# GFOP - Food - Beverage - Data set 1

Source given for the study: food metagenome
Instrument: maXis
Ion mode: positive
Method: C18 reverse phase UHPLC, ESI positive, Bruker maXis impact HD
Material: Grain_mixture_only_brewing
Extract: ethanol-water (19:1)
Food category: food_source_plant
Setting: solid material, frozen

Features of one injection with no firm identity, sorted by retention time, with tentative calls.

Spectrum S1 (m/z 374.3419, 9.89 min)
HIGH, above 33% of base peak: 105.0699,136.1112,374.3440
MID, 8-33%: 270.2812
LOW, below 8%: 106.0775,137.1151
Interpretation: Composition C25H44NO+; not identified further. This scan alone may not settle the call.

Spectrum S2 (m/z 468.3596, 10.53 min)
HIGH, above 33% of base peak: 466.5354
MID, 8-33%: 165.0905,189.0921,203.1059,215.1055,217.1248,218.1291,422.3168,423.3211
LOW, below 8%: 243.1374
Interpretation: Neutral losses: C2H6O to 422.3168.

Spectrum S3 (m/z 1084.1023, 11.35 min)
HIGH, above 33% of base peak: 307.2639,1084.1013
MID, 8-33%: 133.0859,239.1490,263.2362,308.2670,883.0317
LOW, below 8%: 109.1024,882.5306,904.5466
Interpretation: Small ions: 133.0859 C6H13O3+. Commonly read as 133.0859 (polyethylene glycol unit), though other structures fit.

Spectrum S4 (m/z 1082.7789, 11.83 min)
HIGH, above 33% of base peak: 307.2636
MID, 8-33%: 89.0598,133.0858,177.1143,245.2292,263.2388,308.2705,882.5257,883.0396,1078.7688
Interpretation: Small ions: 89.0598 C4H9O2+.

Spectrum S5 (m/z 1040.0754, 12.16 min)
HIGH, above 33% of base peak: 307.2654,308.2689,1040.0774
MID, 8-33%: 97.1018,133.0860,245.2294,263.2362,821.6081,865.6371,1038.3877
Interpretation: Small ions: 133.0860 C6H13O3+, 97.1018 C7H13+.

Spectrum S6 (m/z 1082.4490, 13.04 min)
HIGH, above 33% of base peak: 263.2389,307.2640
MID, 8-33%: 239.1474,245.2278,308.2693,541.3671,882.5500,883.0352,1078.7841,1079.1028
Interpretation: No annotation.
